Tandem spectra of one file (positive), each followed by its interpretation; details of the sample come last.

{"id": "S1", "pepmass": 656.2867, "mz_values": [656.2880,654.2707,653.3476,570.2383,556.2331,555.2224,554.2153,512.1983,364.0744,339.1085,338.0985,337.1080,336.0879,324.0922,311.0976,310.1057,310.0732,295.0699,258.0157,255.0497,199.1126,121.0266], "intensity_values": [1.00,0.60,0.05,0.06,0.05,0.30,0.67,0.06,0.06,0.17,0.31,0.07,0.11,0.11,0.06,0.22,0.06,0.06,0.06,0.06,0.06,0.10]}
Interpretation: Unknown. Observed at 9.1 min.

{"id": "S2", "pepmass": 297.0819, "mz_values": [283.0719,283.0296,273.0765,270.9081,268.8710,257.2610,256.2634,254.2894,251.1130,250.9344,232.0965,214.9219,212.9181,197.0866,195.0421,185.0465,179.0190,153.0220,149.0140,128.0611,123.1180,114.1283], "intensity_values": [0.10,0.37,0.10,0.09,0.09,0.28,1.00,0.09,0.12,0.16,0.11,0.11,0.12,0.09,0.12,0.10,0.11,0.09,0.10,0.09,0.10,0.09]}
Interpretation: Low-mass fragments fit 123.1180 C9H15+. Observed at 9.1 min.

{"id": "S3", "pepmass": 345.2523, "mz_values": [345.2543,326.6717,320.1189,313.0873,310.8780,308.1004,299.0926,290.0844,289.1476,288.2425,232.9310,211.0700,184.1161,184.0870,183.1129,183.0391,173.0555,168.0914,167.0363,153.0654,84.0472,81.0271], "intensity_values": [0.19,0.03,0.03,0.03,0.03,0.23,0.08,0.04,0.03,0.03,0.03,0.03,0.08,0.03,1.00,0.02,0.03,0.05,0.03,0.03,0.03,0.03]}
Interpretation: Ranked ion formulas (unconfirmed): C21H33N2O2+ 0.09. Observed at 9.3 min.

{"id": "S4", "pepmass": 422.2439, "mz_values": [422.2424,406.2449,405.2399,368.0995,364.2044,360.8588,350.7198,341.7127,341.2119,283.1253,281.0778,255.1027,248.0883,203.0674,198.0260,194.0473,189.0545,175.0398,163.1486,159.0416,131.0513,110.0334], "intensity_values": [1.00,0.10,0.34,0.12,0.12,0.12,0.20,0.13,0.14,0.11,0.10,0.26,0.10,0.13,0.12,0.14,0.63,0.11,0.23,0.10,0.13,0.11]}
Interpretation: Low-mass fragments fit 163.1486 C12H19+, 110.0334 C4H4N3O+. Observed at 9.8 min.

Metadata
Sample origin: Citrus sinensis
Mass spectrometer: maXis 4G
Preparation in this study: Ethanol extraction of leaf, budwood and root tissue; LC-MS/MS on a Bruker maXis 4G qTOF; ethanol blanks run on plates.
Sample: material: Roots; genotype: rootstock Sour Orange; setting: orchard grove; strain: Parson Brown scion; extract: ethanol; disease rating: 0.5
Study: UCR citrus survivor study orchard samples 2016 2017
